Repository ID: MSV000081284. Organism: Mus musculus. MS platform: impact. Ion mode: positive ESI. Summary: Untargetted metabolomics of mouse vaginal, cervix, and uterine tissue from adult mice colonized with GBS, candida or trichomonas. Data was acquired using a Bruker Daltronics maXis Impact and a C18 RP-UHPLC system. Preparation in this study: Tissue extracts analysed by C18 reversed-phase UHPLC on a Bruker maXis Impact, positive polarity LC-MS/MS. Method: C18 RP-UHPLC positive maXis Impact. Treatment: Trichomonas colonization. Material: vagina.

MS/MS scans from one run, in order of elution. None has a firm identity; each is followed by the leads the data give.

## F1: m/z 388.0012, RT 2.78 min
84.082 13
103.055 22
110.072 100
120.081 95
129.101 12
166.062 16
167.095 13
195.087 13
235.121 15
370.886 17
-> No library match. No confident formula. Small ions: 120.081 C8H10N+, 103.055 C8H7+, 84.082 C5H10N+.

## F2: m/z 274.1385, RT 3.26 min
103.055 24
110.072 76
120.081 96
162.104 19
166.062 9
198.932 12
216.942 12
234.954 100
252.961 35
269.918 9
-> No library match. No confident formula. Small ions: 120.081 C8H10N+, 103.055 C8H7+.

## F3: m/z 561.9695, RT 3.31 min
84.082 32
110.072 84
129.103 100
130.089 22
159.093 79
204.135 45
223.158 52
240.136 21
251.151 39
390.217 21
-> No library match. No confident formula. Small ions: 110.072 C5H8N3+, 84.082 C5H10N+.

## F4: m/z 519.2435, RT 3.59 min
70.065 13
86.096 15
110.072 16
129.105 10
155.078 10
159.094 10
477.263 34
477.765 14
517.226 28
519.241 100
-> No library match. No confident formula. Small ions: 86.096 C5H12N+, 70.065 C4H8N+.

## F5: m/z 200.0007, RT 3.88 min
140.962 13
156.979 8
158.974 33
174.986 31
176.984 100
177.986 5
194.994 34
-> Reads as inorganic or metal-containing ion.

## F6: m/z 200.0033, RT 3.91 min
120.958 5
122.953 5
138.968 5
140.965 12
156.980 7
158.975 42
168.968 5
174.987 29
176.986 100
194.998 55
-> Reads as inorganic or metal-containing ion.

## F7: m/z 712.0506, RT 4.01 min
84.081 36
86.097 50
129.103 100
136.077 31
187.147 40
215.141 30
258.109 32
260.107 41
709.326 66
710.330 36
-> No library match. No confident formula. Small ions: 136.077 C8H10NO+, 129.103 C6H13N2O+, 86.097 C5H12N+, 84.081 C5H10N+.

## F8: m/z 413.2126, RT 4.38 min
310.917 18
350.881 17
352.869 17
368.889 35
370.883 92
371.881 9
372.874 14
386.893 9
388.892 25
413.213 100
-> Ion formula C15H30N6NaO6+; adduct and structure open. This ion alone may not settle the call. Much of the strong signal is not assigned to this ion.

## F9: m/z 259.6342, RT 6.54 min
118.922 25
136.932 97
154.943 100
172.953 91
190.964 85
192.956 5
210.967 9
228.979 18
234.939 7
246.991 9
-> Reads as inorganic or metal-containing ion.
